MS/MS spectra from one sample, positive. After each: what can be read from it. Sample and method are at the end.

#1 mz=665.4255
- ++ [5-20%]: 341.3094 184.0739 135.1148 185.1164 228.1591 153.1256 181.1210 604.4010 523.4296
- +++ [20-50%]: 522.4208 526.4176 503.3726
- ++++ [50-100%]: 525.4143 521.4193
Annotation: Neutral losses: C6H10O5 to 503.3726. Observed at 8.8 min.

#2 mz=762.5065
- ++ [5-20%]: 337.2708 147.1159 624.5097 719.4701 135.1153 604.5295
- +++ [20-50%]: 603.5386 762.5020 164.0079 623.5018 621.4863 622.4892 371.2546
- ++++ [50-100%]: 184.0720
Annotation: Ion formula probably C43H73NO8P+. Likely class: Glycerophospholipids. Observed at 10.8 min.
Fragment ions: m/z 762.5020 C43H73NO8P+ precursor; m/z 623.5018 C41H67O4+ (C2H6NO4P lost); m/z 621.4863 C41H65O4+ (C2H8NO4P lost); m/z 604.5295 C38H70NO4+ (C5H3O4P lost); m/z 371.2546 C17H40O6P+; m/z 337.2708 C21H37O3+; m/z 184.0720 C5H15NO4P+; m/z 147.1159 C11H15+

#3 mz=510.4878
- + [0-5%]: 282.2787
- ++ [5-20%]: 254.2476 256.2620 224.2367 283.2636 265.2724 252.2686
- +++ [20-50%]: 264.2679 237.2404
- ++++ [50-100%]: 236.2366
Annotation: A weak lead: Cer 32:1;O2, C32H63NO3, [M+H]+. Observed at 10.8 min.
Fragment ions: m/z 264.2679 C18H34N+; m/z 256.2620 C16H34NO+; m/z 254.2476 C16H32NO+; m/z 252.2686 C17H34N+; m/z 236.2366 C16H30N+; m/z 224.2367 C15H30N+

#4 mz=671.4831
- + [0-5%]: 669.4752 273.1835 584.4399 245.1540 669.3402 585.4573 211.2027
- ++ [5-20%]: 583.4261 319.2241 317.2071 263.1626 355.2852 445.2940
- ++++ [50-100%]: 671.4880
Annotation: Unknown. Observed at 11.1 min.

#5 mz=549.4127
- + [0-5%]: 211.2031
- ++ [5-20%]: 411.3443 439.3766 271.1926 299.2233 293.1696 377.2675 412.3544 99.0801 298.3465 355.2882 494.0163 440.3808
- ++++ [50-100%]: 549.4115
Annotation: Ion formula C31H58NaO6+; adduct and structure open. A better scan would help confirm this. Observed at 11.3 min.

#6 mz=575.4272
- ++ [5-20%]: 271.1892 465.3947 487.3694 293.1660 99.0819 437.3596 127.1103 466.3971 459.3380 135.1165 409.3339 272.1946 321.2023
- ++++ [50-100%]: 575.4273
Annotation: Ion formula C33H60NaO6+; adduct and structure open. A better scan would help confirm this. Observed at 11.3 min.

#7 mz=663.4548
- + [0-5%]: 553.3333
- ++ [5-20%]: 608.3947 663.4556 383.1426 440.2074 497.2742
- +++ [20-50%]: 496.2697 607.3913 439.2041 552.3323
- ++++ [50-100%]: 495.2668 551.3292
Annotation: Likely Tris(2,4-di-tert-butylphenyl)phosphate, CC(C)(C)c1ccc(OP(=O)(Oc2ccc(C(C)(C)C)cc2C(C)(C)C)Oc2ccc(C(C)(C)C)cc2C(C)(C)C)c(C(C)(C)C)c1 (C42H63O4P, [M+H]+). Observed at 11.9 min.

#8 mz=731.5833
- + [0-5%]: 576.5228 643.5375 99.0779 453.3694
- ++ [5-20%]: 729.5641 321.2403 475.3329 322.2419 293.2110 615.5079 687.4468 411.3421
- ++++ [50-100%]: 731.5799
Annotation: Ion formula probably C43H80NaO7+. Observed at 12.9 min.

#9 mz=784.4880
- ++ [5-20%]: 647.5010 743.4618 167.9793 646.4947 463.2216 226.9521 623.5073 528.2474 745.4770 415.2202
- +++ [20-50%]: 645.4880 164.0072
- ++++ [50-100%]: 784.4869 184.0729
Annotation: Ion formula probably C43H72NNaO8P+. Observed at 13.2 min.
Fragment ions: m/z 784.4869 C43H72NNaO8P+ precursor; m/z 646.4947 C39H69NO4P+ (C4H3NaO4 lost); m/z 645.4880 C39H68NO4P+•; m/z 528.2474 C27H40NNaO6P+; m/z 415.2202 C19H37NaO6P+; m/z 164.0072 C2H8NNaO4P+

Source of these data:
Source given for the study: food metagenome
Acquired on: maXis
Preparation in this study: Ethanol extraction; C18 reversed-phase UPLC with Bruker maXis Impact QTOF mass spectrometry.
Method: C18 RP-UPLC, Bruker maXis Impact QTOF
Material: food
Extract: ethanol
Data set: ONR - Human Diet - QTOF
